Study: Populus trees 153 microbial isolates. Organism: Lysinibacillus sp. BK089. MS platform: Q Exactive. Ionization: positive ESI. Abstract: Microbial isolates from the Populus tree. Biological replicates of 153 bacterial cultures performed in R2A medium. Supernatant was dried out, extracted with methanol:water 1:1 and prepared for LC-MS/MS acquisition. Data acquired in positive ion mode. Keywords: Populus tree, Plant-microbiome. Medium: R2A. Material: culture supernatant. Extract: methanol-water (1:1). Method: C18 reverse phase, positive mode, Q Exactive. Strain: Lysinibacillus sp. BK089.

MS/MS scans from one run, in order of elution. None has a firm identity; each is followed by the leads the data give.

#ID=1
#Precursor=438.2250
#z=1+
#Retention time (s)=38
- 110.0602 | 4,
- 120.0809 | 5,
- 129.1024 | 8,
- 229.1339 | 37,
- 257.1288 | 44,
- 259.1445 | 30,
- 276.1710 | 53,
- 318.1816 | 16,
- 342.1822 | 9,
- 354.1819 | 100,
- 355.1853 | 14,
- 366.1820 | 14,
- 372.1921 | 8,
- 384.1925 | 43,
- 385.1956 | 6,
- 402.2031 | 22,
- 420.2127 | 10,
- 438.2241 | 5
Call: C21H32N3O7+; most likely C21H31N3O7 as [M+H]+. No structure assigned. Confidence 0.75.
Peaks: m/z 110.0602 C6H8NO+; m/z 229.1339 C14H17N2O+; m/z 257.1288 C15H17N2O2+ (C6H15NO5 lost); m/z 259.1445 C15H19N2O2+ (C6H13NO5 lost); m/z 276.1710 C15H22N3O2+ (C6H10O5 lost); m/z 318.1816 C17H24N3O3+ (C4H8O4 lost); m/z 342.1822 C19H24N3O3+ (C2H8O4 lost); m/z 354.1819 C20H24N3O3+ (CH8O4 lost); m/z 366.1820 C21H24N3O3+ (H8O4 lost); m/z 372.1921 C20H26N3O4+ (CH6O3 lost); m/z 384.1925 C21H26N3O4+ (3 H2O lost); m/z 402.2031 C21H28N3O5+ (2 H2O lost); m/z 420.2127 C21H30N3O6+ (H2O lost); m/z 438.2241 C21H32N3O7+ (precursor)

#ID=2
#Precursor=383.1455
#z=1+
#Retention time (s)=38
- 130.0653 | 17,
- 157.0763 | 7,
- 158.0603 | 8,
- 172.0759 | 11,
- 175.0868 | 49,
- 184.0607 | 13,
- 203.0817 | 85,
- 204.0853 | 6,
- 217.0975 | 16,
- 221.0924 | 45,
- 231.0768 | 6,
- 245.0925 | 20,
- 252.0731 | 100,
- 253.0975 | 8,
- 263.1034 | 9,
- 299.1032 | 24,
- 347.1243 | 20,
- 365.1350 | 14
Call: Best ion formula, uncertain: C17H23N2O8+. Confidence 0.61.
Peaks: m/z 130.0653 C9H8N+; m/z 157.0763 C10H9N2+; m/z 158.0603 C10H8NO+; m/z 172.0759 C11H10NO+; m/z 175.0868 C10H11N2O+; m/z 184.0607 C8H10NO4+ (C9H13NO4 lost); m/z 203.0817 C11H11N2O2+ (C6H12O6 lost); m/z 217.0975 C12H13N2O2+ (C5H10O6 lost); m/z 221.0924 C11H13N2O3+ (C6H10O5 lost); m/z 231.0768 C12H11N2O3+ (C5H12O5 lost); m/z 245.0925 C13H13N2O3+ (C4H10O5 lost); m/z 253.0975 C15H13N2O2+ (C2H10O6 lost); m/z 263.1034 C13H15N2O4+ (C4H8O4 lost); m/z 299.1032 C16H15N2O4+ (CH8O4 lost); m/z 347.1243 C17H19N2O6+ (2 H2O lost); m/z 365.1350 C17H21N2O7+ (H2O lost)

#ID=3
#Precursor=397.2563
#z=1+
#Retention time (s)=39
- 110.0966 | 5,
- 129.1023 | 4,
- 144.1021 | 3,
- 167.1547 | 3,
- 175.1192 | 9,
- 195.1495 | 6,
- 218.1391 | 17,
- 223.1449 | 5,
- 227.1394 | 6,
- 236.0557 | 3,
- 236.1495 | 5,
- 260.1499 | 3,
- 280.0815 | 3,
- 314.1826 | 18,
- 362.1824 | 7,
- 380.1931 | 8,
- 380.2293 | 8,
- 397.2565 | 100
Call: Best ion formula, uncertain: C18H33N6O4+. This scan alone may not settle the call. Confidence 0.75.
Peaks: m/z 110.0966 C7H12N+; m/z 144.1021 C7H14NO2+; m/z 167.1547 C10H19N2+; m/z 175.1192 C6H15N4O2+; m/z 195.1495 C11H19N2O+; m/z 218.1391 C10H20NO4+ (C8H13N5 lost); m/z 223.1449 C12H19N2O2+ (C6H14N4O2 lost); m/z 227.1394 C11H19N2O3+ (C7H14N4O lost); m/z 314.1826 C13H24N5O4+ (C5H9N lost); m/z 380.2293 C18H30N5O4+ (NH3 lost); m/z 397.2565 C18H33N6O4+ (precursor)

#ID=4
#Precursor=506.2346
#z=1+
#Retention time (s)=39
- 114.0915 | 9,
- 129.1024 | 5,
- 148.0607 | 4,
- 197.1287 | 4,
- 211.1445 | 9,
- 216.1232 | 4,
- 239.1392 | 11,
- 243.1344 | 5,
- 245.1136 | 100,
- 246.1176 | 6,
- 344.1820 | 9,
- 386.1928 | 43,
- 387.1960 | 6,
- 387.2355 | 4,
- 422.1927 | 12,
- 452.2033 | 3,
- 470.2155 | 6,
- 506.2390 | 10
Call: C21H36N3O11+; most likely C21H35N3O11 as [M+H]+. No structure assigned. Confidence 0.83.
Peaks: m/z 114.0915 C6H12NO+; m/z 211.1445 C11H19N2O2+; m/z 216.1232 C10H18NO4+; m/z 239.1392 C12H19N2O3+; m/z 243.1344 C11H19N2O4+; m/z 245.1136 C10H17N2O5+; m/z 344.1820 C15H26N3O6+ (C6H10O5 lost); m/z 386.1928 C17H28N3O7+ (C4H8O4 lost); m/z 422.1927 C20H28N3O7+ (CH8O4 lost); m/z 470.2155 C21H32N3O9+ (2 H2O lost); m/z 506.2390 C21H36N3O11+ (precursor)

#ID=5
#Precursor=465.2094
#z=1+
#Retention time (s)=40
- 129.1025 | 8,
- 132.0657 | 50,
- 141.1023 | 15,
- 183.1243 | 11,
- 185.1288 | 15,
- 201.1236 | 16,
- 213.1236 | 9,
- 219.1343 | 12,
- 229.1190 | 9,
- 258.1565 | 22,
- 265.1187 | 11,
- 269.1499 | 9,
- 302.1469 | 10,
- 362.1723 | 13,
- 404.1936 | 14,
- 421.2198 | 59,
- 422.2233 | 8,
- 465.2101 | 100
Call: C20H29N6O7+; most likely C20H28N6O7 as [M+H]+. No structure assigned. Confidence 0.87.
Peaks: m/z 132.0657 C5H10NO3+; m/z 141.1023 C7H13N2O+; m/z 183.1243 C8H15N4O+; m/z 185.1288 C9H17N2O2+; m/z 201.1236 C9H17N2O3+; m/z 213.1236 C10H17N2O3+; m/z 219.1343 C9H19N2O4+; m/z 258.1565 C10H20N5O3+; m/z 265.1187 C13H17N2O4+; m/z 269.1499 C13H21N2O4+ (C7H8N4O3 lost); m/z 302.1469 C11H20N5O5+ (C9H9NO2 lost); m/z 362.1723 C18H24N3O5+ (C2H5N3O2 lost); m/z 404.1936 C19H26N5O5+ (CH3NO2 lost); m/z 421.2198 C19H29N6O5+ (CO2 lost); m/z 465.2101 C20H29N6O7+ (precursor)

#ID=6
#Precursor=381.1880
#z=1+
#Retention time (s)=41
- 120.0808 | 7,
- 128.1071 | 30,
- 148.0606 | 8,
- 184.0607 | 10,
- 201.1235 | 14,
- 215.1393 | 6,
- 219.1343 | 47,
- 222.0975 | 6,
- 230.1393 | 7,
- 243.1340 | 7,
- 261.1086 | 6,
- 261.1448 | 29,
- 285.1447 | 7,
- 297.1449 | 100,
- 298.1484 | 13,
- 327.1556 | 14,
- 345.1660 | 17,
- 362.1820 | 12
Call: Best ion formula, uncertain: C15H29N2O9+. Confidence 0.79.
Peaks: m/z 128.1071 C7H14NO+; m/z 148.0606 C5H10NO4+; m/z 184.0607 C8H10NO4+ (C7H19NO5 lost); m/z 201.1235 C9H17N2O3+ (C6H12O6 lost); m/z 215.1393 C10H19N2O3+ (C5H10O6 lost); m/z 219.1343 C9H19N2O4+ (C6H10O5 lost); m/z 222.0975 C8H16NO6+ (C7H13NO3 lost); m/z 230.1393 C11H20NO4+ (C4H9NO5 lost); m/z 243.1340 C11H19N2O4+ (C4H10O5 lost); m/z 261.1086 C10H17N2O6+ (C5H12O3 lost); m/z 261.1448 C11H21N2O5+ (C4H8O4 lost); m/z 285.1447 C13H21N2O5+ (C2H8O4 lost); m/z 297.1449 C14H21N2O5+ (CH8O4 lost); m/z 327.1556 C15H23N2O6+ (3 H2O lost); m/z 345.1660 C15H25N2O7+ (2 H2O lost)

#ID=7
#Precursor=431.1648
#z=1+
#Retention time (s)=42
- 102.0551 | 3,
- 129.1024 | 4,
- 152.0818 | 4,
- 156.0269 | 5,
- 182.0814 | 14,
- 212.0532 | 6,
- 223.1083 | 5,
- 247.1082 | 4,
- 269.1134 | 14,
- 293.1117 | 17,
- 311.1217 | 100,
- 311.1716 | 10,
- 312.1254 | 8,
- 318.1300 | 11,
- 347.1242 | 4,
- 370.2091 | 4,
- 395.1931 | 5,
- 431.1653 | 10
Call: C18H27N2O10+; most likely C18H26N2O10 as [M+H]+. No structure assigned. Class: Carboxylic acids and derivatives. This scan alone may not settle the call. Confidence 0.84.
Peaks: m/z 182.0814 C9H12NO3+; m/z 223.1083 C11H15N2O3+; m/z 269.1134 C12H17N2O5+ (C6H10O5 lost); m/z 318.1300 C14H22O8+•; m/z 347.1242 C17H19N2O6+ (CH8O4 lost); m/z 431.1653 C18H27N2O10+ (precursor)

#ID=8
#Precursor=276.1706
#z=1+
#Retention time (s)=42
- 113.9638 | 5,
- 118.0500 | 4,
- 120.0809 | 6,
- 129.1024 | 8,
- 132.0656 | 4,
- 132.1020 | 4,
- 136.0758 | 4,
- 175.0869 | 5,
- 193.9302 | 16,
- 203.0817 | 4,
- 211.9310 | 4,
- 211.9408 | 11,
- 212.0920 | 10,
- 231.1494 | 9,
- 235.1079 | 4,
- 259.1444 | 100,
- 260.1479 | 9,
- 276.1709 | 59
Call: Best ion formula, uncertain: C15H22N3O2+. Confidence 0.61.
Chance of each structure for C15H21N3O2 [M+H]+: 3-(4-aminobutyl)-6-benzylpiperazine-2,5-dione, NCCCCC1NC(=O)C(Cc2ccccc2)NC1=O, p=0.28; not listed, p=0.72
Peaks: m/z 132.1020 C6H14NO2+ (C9H8N2 lost); m/z 136.0758 C8H10NO+ (C7H12N2O lost); m/z 175.0869 C10H11N2O+ (C5H11NO lost); m/z 231.1494 C14H19N2O+ (CH3NO lost); m/z 259.1444 C15H19N2O2+ (NH3 lost); m/z 276.1709 C15H22N3O2+ (precursor)

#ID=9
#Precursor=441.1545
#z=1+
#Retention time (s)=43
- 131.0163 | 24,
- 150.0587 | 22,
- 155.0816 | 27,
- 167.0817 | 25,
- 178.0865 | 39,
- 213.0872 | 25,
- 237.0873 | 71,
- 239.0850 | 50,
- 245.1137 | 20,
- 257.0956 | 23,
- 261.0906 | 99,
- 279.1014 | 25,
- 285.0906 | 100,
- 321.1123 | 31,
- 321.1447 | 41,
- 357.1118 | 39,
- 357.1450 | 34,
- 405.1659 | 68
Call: Precursor loses C6H10O5 to 279.1014, C6H12O6 to 261.0906. By mass alone: 167.0817 C8H11N2O2+, 155.0816 C7H11N2O2+. No confident formula. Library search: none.

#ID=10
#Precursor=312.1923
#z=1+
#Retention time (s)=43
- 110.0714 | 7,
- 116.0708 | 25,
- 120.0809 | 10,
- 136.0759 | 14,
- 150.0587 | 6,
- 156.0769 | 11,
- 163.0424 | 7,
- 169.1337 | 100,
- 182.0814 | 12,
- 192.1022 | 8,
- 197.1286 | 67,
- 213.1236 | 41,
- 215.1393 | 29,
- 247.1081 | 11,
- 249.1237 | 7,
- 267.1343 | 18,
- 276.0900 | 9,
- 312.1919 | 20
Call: [M+H]+ of C15H25N3O4; a weak lead is Val-pro-pro, CC(C)C(N)C(=O)N1CCCC1C(=O)N1CCCC1C(=O)O or something close to it. This scan alone may not settle the call. Confidence 0.69.
Chance of each structure for C15H25N3O4 [M+H]+: Val-pro-pro, CC(C)C(N)C(=O)N1CCCC1C(=O)N1CCCC1C(=O)O, p=0.16; not listed, p=0.84
Peaks: m/z 110.0714 C5H8N3+; m/z 116.0708 C5H10NO2+ (C10H16N2O2 lost); m/z 136.0759 C8H10NO+ (C7H16N2O3 lost); m/z 156.0769 C6H10N3O2+ (C9H16O2 lost); m/z 169.1337 C9H17N2O+ (C6H9NO3 lost); m/z 182.0814 C9H12NO3+ (C6H14N2O lost); m/z 192.1022 C11H14NO2+ (C4H12N2O2 lost); m/z 197.1286 C10H17N2O2+ (C5H9NO2 lost); m/z 213.1236 C10H17N2O3+ (C5H9NO lost); m/z 215.1393 C10H19N2O3+ (C5H7NO lost); m/z 249.1237 C13H17N2O3+ (C2H9NO lost); m/z 267.1343 C13H19N2O4+ (C2H7N lost); m/z 312.1919 C15H26N3O4+ (precursor)

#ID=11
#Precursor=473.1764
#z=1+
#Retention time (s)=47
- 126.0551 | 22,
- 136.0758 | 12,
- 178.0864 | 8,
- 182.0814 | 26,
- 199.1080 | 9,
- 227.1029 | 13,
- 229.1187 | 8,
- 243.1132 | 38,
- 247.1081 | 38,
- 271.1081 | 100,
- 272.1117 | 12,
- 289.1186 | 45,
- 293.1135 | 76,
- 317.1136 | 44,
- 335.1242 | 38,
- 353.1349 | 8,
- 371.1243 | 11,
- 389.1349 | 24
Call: C20H29N2O11+; most likely C20H28N2O11 as [M+H]+. No structure assigned. Confidence 0.90.
Peaks: m/z 126.0551 C6H8NO2+; m/z 136.0758 C8H10NO+; m/z 178.0864 C10H12NO2+; m/z 182.0814 C9H12NO3+; m/z 199.1080 C9H15N2O3+; m/z 227.1029 C10H15N2O4+; m/z 229.1187 C10H17N2O4+; m/z 243.1132 C14H15N2O2+; m/z 247.1081 C13H15N2O3+; m/z 289.1186 C15H17N2O4+ (C5H12O7 lost); m/z 293.1135 C14H17N2O5+ (C6H12O6 lost); m/z 335.1242 C16H19N2O6+ (C4H10O5 lost); m/z 353.1349 C16H21N2O7+ (C4H8O4 lost); m/z 371.1243 C19H19N2O6+ (CH10O5 lost); m/z 389.1349 C19H21N2O7+ (CH8O4 lost)

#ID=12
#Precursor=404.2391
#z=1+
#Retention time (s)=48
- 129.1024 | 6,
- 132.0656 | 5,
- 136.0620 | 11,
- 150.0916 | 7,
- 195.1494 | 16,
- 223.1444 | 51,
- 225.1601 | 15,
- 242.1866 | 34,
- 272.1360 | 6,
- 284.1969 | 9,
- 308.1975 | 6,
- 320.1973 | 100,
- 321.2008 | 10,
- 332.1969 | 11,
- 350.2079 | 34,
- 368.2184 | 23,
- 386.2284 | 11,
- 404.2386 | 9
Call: C18H34N3O7+; most likely C18H33N3O7 as [M+H]+. No structure assigned. Confidence 0.79.
Peaks: m/z 132.0656 C5H10NO3+; m/z 150.0916 C9H12NO+; m/z 195.1494 C11H19N2O+; m/z 223.1444 C12H19N2O2+ (C6H15NO5 lost); m/z 225.1601 C12H21N2O2+ (C6H13NO5 lost); m/z 242.1866 C12H24N3O2+ (C6H10O5 lost); m/z 284.1969 C14H26N3O3+ (C4H8O4 lost); m/z 308.1975 C16H26N3O3+ (C2H8O4 lost); m/z 320.1973 C17H26N3O3+ (CH8O4 lost); m/z 332.1969 C18H26N3O3+ (H8O4 lost); m/z 350.2079 C18H28N3O4+ (3 H2O lost); m/z 368.2184 C18H30N3O5+ (2 H2O lost); m/z 386.2284 C18H32N3O6+ (H2O lost); m/z 404.2386 C18H34N3O7+ (precursor)

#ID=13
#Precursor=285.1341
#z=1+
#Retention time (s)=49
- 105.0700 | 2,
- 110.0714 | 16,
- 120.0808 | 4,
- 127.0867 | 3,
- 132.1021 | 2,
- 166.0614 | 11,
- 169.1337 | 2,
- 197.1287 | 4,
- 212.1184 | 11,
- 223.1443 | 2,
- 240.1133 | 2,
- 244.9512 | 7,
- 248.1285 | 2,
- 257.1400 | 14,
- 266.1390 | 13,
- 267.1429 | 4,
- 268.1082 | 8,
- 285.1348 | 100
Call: [M+H]+ of C15H16N4O2; a weak lead is CYCLO(-HIS-PHE), O=C1NC(Cc2cnc[nH]2)C(=O)NC1Cc1ccccc1 or something close to it. Class: Carboxylic acids and derivatives. Confidence 0.60.
Chance of each structure: CYCLO(-HIS-PHE), O=C1NC(Cc2cnc[nH]2)C(=O)NC1Cc1ccccc1 as [M+H]+, p=0.60; Phe-his, NC(Cc1ccccc1)C(=O)NC(Cc1cnc[nH]1)C(=O)O as [M+H-H2O]+, p=0.07; not listed, p=0.33
Peaks: m/z 105.0700 C8H9+ (C7H8N4O2 lost); m/z 110.0714 C5H8N3+ (C10H9NO2 lost); m/z 127.0867 C6H11N2O+ (C9H6N2O lost); m/z 166.0614 C7H8N3O2+ (C8H9N lost); m/z 212.1184 C13H14N3+ (C2H3NO2 lost); m/z 240.1133 C14H14N3O+ (CH3NO lost); m/z 257.1400 C14H17N4O+ (CO lost); m/z 268.1082 C15H14N3O2+ (NH3 lost); m/z 285.1348 C15H17N4O2+ (precursor)

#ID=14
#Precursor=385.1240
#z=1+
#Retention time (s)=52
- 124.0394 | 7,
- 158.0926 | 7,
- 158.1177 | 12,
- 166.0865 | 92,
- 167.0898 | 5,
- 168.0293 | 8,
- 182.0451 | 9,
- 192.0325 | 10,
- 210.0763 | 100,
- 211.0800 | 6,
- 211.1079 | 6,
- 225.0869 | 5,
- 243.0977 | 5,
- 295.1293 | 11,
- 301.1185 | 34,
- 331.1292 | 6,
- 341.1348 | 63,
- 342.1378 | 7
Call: Precursor loses CO2 to 341.1348. By mass alone: 158.1177 C8H16NO2+, 158.0926 C6H12N3O2+, 124.0394 C6H6NO2+. No confident formula. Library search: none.

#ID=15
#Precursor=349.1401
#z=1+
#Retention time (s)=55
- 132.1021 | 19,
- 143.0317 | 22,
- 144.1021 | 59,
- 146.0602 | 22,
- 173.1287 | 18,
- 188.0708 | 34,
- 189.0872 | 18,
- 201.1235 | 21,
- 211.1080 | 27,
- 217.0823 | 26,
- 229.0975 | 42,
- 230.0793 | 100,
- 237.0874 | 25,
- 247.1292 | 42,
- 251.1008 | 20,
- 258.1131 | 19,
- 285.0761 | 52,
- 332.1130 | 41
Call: Best ion formula, uncertain: C17H21N2O6+. This scan alone may not settle the call. Confidence 0.66.
Peaks: m/z 132.1021 C6H14NO2+; m/z 144.1021 C7H14NO2+; m/z 146.0602 C9H8NO+; m/z 188.0708 C11H10NO2+ (C6H11NO4 lost); m/z 189.0872 C7H13N2O4+ (C10H8O2 lost); m/z 201.1235 C9H17N2O3+ (C8H4O3 lost); m/z 211.1080 C10H15N2O3+ (C7H6O3 lost); m/z 217.0823 C8H13N2O5+ (C9H8O lost); m/z 229.0975 C13H13N2O2+ (C4H8O4 lost); m/z 230.0793 C10H14O6+•; m/z 237.0874 C11H13N2O4+ (C6H8O2 lost); m/z 258.1131 C15H16NO3+ (C2H5NO3 lost); m/z 285.0761 C16H13O5+ (CH8N2O lost); m/z 332.1130 C17H18NO6+ (NH3 lost)

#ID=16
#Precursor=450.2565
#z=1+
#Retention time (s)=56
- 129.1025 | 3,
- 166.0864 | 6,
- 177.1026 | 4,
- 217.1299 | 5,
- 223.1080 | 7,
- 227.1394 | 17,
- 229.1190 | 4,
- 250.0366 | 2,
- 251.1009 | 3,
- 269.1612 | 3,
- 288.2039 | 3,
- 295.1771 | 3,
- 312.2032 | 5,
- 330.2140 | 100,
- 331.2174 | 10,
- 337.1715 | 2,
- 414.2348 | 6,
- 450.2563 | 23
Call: No confident formula. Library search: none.

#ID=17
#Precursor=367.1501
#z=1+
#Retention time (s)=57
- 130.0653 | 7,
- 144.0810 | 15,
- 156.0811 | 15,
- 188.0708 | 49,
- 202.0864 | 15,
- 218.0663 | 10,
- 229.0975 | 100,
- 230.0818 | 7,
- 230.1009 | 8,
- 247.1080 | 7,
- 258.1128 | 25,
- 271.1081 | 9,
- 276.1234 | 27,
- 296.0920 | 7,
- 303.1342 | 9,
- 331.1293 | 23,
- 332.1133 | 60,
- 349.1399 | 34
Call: [M+H]+ of C17H22N2O7; probably 1-beta-D-Glucopyranosyl-L-tryptophan, NC(Cc1cn(C2OC(CO)C(O)C(O)C2O)c2ccccc12)C(=O)O or a near isomer. Confidence 0.84.
Chance of each structure for C17H22N2O7 [M+H]+: Tryptophan 2-C-mannoside, NC(Cc1c(C2OC(CO)C(O)C(O)C2O)[nH]c2ccccc12)C(=O)O, p=0.30; 1-beta-D-Glucopyranosyl-L-tryptophan, NC(Cc1cn(C2OC(CO)C(O)C(O)C2O)c2ccccc12)C(=O)O, p=0.22; O=C(O)C1Cc2c([nH]c3ccccc23)C(C(O)C(O)C(O)C(O)CO)N1, p=0.03; not listed, p=0.45
Peaks: m/z 130.0653 C9H8N+; m/z 144.0810 C10H10N+; m/z 156.0811 C11H10N+; m/z 188.0708 C11H10NO2+ (C6H13NO5 lost); m/z 202.0864 C12H12NO2+ (C5H11NO5 lost); m/z 218.0663 C8H12NO6+ (C9H11NO lost); m/z 229.0975 C13H13N2O2+ (C4H10O5 lost); m/z 230.0818 C13H12NO3+ (C4H11NO4 lost); m/z 247.1080 C13H15N2O3+ (C4H8O4 lost); m/z 258.1128 C15H16NO3+ (C2H7NO4 lost); m/z 271.1081 C15H15N2O3+ (C2H8O4 lost); m/z 276.1234 C15H18NO4+ (C2H5NO3 lost); m/z 296.0920 C17H14NO4+ (H9NO3 lost); m/z 303.1342 C16H19N2O4+ (CH2O2 + H2O lost); m/z 331.1293 C17H19N2O5+ (2 H2O lost); m/z 332.1133 C17H18NO6+ (H2O + NH3 lost); m/z 349.1399 C17H21N2O6+ (H2O lost)

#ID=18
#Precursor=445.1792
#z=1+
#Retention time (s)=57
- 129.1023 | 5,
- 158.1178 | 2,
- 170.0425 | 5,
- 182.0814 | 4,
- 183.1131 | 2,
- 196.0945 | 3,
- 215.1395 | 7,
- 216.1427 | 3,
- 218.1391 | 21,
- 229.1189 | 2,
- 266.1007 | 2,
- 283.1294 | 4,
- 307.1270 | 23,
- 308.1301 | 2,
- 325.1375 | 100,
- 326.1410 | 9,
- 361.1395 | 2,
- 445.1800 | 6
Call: Best ion formula, uncertain: C17H30N2NaO10+. Confidence 0.55.
Peaks: m/z 170.0425 C5H9NNaO4+; m/z 215.1395 C10H19N2O3+; m/z 218.1391 C10H20NO4+; m/z 283.1294 C13H19N2O5+ (C4H11NaO5 lost); m/z 307.1270 C13H20N2NaO5+ (C4H10O5 lost); m/z 325.1375 C13H22N2NaO6+ (C4H8O4 lost); m/z 445.1800 C17H30N2NaO10+ (precursor)

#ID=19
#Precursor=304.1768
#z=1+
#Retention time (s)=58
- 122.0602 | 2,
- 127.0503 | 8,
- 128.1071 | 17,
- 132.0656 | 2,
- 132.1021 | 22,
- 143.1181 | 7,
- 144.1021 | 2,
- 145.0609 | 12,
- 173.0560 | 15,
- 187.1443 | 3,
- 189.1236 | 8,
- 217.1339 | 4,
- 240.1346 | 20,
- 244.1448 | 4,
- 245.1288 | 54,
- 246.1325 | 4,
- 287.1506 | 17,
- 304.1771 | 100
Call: [M+H]+ of C15H21N5O2; a weak lead is N=C(N)NCCCC1NC(=O)C(Cc2ccccc2)NC1=O or something close to it. Class: Carboxylic acids and derivatives. Confidence 0.60.
Chance of each structure for C15H21N5O2 [M+H]+: N=C(N)NCCCC1NC(=O)C(Cc2ccccc2)NC1=O, p=0.60; not listed, p=0.40
Peaks: m/z 122.0602 C7H8NO+ (C8H14N4O lost); m/z 127.0503 C5H7N2O2+ (C10H15N3 lost); m/z 128.1071 C7H14NO+ (C8H8N4O lost); m/z 132.1021 C6H14NO2+ (C9H8N4 lost); m/z 143.1181 C7H15N2O+ (C8H7N3O lost); m/z 144.1021 C7H14NO2+ (C8H8N4 lost); m/z 187.1443 C9H19N2O2+ (C6H3N3 lost); m/z 217.1339 C13H17N2O+ (C2H5N3O lost); m/z 244.1448 C14H18N3O+ (CH4N2O lost); m/z 245.1288 C14H17N2O2+ (CH5N3 lost); m/z 287.1506 C15H19N4O2+ (NH3 lost); m/z 304.1771 C15H22N5O2+ (precursor)

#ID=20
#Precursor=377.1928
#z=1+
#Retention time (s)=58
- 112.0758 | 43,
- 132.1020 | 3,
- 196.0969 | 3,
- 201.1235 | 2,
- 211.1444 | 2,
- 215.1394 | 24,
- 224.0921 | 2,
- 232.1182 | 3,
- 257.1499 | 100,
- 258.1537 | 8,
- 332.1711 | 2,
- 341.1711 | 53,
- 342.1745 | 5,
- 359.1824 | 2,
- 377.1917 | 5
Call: C16H29N2O8+; most likely C16H28N2O8 as [M+H]+. No structure assigned. Confidence 0.76.
Peaks: m/z 112.0758 C6H10NO+; m/z 215.1394 C10H19N2O3+ (C6H10O5 lost); m/z 257.1499 C12H21N2O4+ (C4H8O4 lost); m/z 341.1711 C16H25N2O6+ (2 H2O lost); m/z 377.1917 C16H29N2O8+ (precursor)

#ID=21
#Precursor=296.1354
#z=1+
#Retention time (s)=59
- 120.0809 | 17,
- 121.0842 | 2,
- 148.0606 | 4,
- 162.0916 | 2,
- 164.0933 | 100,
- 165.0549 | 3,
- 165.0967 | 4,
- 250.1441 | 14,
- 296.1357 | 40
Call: [M+H]+ of C12H17N5O4; a weak lead is n6-ethyladenosine, CCNc1ncnc2c1ncn2C1OC(CO)C(O)C1O or something close to it. Class: Purine nucleosides. Confidence 0.66.
Chance of each structure for C12H17N5O4 [M+H]+: N6,N6-Dimethyladenosine, CN(C)c1ncnc2c1ncn2C1OC(CO)C(O)C1O, p=0.16; n6-ethyladenosine, CCNc1ncnc2c1ncn2C1OC(CO)C(O)C1O, p=0.03; not listed, p=0.81
Peaks: m/z 164.0933 C7H10N5+ (C5H8O4 lost); m/z 296.1357 C12H18N5O4+ (precursor)

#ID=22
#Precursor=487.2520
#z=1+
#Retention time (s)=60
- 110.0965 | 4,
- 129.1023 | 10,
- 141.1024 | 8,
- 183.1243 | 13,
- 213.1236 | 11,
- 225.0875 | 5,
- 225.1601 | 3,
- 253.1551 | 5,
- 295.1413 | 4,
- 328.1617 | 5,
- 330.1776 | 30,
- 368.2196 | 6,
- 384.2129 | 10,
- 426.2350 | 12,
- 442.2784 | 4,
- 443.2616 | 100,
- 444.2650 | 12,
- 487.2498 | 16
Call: Precursor loses CO2 to 443.2616. By mass alone: 141.1024 C7H13N2O+. No confident formula. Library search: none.

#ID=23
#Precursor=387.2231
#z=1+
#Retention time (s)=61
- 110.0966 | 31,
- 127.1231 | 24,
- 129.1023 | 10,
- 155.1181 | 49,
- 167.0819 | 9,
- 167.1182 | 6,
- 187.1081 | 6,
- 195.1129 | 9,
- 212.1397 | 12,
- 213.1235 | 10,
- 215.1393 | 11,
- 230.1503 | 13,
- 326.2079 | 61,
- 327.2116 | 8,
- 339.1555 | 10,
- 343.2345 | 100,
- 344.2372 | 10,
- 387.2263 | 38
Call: C17H31N4O6+; most likely C17H30N4O6 as [M+H]+. No structure assigned. This scan alone may not settle the call. Confidence 0.84.
Peaks: m/z 110.0966 C7H12N+; m/z 127.1231 C7H15N2+; m/z 155.1181 C8H15N2O+; m/z 167.0819 C8H11N2O2+; m/z 167.1182 C9H15N2O+; m/z 187.1081 C8H15N2O3+; m/z 195.1129 C10H15N2O2+ (C7H16N2O4 lost); m/z 212.1397 C10H18N3O2+ (C7H13NO4 lost); m/z 213.1235 C10H17N2O3+ (C7H14N2O3 lost); m/z 215.1393 C10H19N2O3+ (C7H12N2O3 lost); m/z 230.1503 C10H20N3O3+ (C7H11NO3 lost); m/z 326.2079 C16H28N3O4+ (CH3NO2 lost); m/z 343.2345 C16H31N4O4+ (CO2 lost); m/z 387.2263 C17H31N4O6+ (precursor)

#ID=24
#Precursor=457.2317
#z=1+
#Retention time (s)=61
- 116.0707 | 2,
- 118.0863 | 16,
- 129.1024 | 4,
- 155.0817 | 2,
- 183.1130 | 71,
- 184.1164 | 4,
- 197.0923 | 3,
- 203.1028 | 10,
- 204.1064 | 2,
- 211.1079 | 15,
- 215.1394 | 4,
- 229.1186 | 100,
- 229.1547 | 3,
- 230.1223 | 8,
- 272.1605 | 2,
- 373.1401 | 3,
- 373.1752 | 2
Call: Best ion formula, uncertain: C20H33N4O8+. Class: Carboxylic acids and derivatives. Confidence 0.79.
Peaks: m/z 118.0863 C5H12NO2+; m/z 183.1130 C9H15N2O2+; m/z 203.1028 C8H15N2O4+; m/z 211.1079 C10H15N2O3+; m/z 229.1186 C10H17N2O4+

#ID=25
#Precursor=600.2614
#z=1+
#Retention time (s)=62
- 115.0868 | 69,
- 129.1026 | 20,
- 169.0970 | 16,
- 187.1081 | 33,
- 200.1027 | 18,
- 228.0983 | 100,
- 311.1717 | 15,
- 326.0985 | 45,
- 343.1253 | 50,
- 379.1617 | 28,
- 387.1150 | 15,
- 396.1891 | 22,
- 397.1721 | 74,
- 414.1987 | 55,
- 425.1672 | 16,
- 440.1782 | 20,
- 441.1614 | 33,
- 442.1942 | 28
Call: By mass alone: 169.0970 C8H13N2O2+, 115.0868 C5H11N2O+. No confident formula. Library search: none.
